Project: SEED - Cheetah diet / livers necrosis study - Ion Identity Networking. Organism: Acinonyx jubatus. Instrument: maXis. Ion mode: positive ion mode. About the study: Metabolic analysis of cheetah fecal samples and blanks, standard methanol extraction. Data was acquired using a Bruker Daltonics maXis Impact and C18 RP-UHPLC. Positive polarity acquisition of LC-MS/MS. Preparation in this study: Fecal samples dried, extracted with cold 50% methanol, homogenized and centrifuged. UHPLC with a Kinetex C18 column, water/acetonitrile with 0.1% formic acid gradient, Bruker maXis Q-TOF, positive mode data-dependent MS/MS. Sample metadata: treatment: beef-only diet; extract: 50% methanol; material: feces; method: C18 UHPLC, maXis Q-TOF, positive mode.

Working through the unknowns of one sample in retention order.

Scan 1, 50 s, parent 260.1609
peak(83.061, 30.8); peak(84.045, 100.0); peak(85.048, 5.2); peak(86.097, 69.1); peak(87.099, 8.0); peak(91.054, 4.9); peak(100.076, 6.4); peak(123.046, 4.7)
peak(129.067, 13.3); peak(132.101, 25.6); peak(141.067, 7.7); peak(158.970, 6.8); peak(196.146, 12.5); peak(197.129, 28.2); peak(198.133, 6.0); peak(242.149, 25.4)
Tentatively Gln-Leu, CC(C)CC(NC(=O)C(N)CCC(N)=O)C(=O)O or a related isomer (C11H21N3O4, [M+H]+). Class: Carboxylic acids and derivatives. Estimated probability 0.54.
Peaks:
- 83.061 C4H7N2+
- 84.045 C4H6NO+
- 86.097 C5H12N+
- 91.054 C7H7+
- 100.076 C5H10NO+
- 129.067 C5H9N2O2+
- 141.067 C6H9N2O2+
- 197.129 C10H17N2O2+ (loss of CH5NO2)
Structure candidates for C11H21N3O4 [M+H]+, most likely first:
- Gln-Leu, CC(C)CC(NC(=O)C(N)CCC(N)=O)C(=O)O: 0.54
- Gln-Ile, CCC(C)C(NC(=O)C(N)CCC(N)=O)C(=O)O: 0.05
- not listed: 0.41

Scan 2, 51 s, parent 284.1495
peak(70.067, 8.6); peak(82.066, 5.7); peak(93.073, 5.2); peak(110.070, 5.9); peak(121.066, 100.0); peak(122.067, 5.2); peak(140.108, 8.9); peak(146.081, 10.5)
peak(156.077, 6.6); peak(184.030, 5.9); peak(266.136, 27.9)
Likely formula C14H21NO5 ([M+H]+, ion C14H22NO5+). A better scan would help confirm this. Estimated probability 0.92.
Peaks:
- 82.066 C5H8N+
- 121.066 C8H9O+
- 140.108 C8H14NO+
- 146.081 C6H12NO3+
Structure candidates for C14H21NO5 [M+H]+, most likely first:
- OCC1C(O)C(O)C(O)CN1CCc1ccc(O)cc1 (in silico): 0.12
- not listed: 0.88

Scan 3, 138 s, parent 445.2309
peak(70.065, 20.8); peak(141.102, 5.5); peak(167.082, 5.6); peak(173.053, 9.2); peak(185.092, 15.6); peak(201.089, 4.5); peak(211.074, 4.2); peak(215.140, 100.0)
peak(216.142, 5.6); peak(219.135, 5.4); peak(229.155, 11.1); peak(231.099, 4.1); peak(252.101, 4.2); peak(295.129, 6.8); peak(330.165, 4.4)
Likely formula C19H32N4O8 ([M+H]+, ion C19H33N4O8+). Estimated probability 0.75.
Peaks:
- 70.065 C4H8N+
- 141.102 C7H13N2O+
- 167.082 C8H11N2O2+
- 185.092 C8H13N2O3+
- 215.140 C10H19N2O3+
- 219.135 C9H19N2O4+
- 229.155 C11H21N2O3+
- 231.099 C9H15N2O5+
- 252.101 C16H14NO2+
- 295.129 C14H19N2O5+
- 330.165 C14H24N3O6+

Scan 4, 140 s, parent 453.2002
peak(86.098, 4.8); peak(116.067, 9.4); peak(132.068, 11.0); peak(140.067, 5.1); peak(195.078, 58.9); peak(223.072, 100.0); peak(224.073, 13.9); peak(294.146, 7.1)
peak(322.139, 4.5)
Tentative composition C20H29N4O8+. Estimated probability 0.66.
Peaks:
- 132.068 C8H8N2+•
- 195.078 C9H11N2O3+
- 223.072 C10H11N2O4+
- 294.146 C14H20N3O4+

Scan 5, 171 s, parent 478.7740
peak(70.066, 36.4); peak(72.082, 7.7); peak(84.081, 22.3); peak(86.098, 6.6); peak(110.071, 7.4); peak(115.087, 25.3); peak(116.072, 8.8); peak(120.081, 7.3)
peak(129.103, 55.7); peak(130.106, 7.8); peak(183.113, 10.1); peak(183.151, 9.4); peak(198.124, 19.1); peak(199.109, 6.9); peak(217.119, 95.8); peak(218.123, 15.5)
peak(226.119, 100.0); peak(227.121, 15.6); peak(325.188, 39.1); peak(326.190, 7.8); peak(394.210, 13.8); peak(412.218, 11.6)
Low-mass fragments fit 129.103 C6H13N2O+, 120.081 C8H10N+, 115.087 C5H11N2O+, 86.098 C5H12N+, 84.081 C5H10N+, 70.066 C4H8N+. No formula scored well. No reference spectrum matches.

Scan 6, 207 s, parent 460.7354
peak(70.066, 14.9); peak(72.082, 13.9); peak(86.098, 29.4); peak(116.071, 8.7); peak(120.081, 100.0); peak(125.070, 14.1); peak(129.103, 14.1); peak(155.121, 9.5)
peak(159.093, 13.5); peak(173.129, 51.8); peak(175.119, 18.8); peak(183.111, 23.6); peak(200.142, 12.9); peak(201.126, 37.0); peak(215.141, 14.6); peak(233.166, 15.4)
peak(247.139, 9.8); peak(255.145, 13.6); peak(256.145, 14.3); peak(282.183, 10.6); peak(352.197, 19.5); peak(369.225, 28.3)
Low-mass fragments fit 129.103 C6H13N2O+, 120.081 C8H10N+, 116.071 C5H10NO2+. No formula scored well. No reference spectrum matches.

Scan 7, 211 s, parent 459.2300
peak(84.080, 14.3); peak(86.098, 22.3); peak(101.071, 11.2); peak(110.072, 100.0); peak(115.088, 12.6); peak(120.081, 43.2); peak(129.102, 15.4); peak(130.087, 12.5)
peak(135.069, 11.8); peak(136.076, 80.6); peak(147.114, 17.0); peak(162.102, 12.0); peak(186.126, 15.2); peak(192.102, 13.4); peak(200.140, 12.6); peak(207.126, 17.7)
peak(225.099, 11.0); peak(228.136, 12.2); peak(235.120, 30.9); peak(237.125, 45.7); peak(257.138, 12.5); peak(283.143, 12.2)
Low-mass fragments fit 130.087 C6H12NO2+, 120.081 C8H10N+, 101.071 C4H9N2O+, 84.080 C5H10N+. No formula scored well. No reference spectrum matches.

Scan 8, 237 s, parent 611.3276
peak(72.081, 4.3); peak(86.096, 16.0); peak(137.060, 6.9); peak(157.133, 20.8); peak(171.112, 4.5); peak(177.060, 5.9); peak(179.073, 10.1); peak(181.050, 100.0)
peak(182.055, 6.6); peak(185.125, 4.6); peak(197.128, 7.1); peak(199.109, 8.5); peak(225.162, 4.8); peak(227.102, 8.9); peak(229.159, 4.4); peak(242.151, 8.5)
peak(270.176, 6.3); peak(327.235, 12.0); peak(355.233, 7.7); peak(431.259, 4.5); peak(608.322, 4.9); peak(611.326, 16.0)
Tentative composition C32H44N5O7+. What was isolated is the M+1 isotope of that ion. Estimated probability 0.59.

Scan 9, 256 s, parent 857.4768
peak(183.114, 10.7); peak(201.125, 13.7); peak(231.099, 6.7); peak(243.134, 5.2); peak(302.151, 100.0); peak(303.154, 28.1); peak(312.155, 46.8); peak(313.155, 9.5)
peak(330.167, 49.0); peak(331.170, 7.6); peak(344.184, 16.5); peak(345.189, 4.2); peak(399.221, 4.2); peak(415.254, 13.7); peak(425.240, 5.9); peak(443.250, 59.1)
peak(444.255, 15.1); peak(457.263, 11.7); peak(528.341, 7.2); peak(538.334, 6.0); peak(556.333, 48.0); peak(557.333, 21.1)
Tentative composition C42H65N8O11+. Estimated probability 0.65.
Peaks:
- 183.114 C9H15N2O2+
- 201.125 C9H17N2O3+
- 243.134 C11H19N2O4+
- 302.151 C16H20N3O3+

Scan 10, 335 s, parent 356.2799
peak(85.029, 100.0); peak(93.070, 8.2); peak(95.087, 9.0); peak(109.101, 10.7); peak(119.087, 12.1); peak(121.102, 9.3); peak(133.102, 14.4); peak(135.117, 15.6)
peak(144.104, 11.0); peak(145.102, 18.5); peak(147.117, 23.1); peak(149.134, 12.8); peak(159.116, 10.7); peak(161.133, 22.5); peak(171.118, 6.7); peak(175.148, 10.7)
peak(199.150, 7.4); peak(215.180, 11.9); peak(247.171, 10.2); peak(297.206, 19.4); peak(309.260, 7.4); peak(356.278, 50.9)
Neutral losses: C3H9N to 297.206. Ranked ion formulas (unconfirmed): C20H38NO4+ (67% of fragment height). Under C20H38NO4+: fragment formulas: 297.206 C17H29O4+, 175.148 C13H19+, 171.118 C13H15+, 161.133 C12H17+, 149.134 C11H17+, 147.117 C11H15+, 145.102 C11H13+, 135.117 C10H15+, 133.102 C10H13+, 121.102 C9H13+, 109.101 C8H13+, 95.087 C7H11+, 93.070 C7H9+, 85.029 C4H5O2+. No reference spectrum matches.

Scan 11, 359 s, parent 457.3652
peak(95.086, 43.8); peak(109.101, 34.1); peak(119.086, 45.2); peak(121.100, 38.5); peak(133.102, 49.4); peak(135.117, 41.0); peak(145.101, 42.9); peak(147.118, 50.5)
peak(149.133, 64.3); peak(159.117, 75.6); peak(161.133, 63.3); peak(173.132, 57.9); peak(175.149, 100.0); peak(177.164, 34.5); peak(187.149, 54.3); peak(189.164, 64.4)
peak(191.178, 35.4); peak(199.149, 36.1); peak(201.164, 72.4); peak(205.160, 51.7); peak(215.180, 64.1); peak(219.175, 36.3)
Likely formula C30H48O3 ([M+H]+, ion C30H49O3+). Estimated probability 0.76.
Peaks:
- 95.086 C7H11+
- 109.101 C8H13+
- 119.086 C9H11+
- 133.102 C10H13+
- 135.117 C10H15+
- 145.101 C11H13+
- 147.118 C11H15+
- 149.133 C11H17+
- 159.117 C12H15+
- 161.133 C12H17+
- 173.132 C13H17+
- 175.149 C13H19+
- 177.164 C13H21+
- 187.149 C14H19+
- 189.164 C14H21+
- 199.149 C15H19+
- 201.164 C15H21+
- 205.160 C14H21O+
- 215.180 C16H23+
- 219.175 C15H23O+
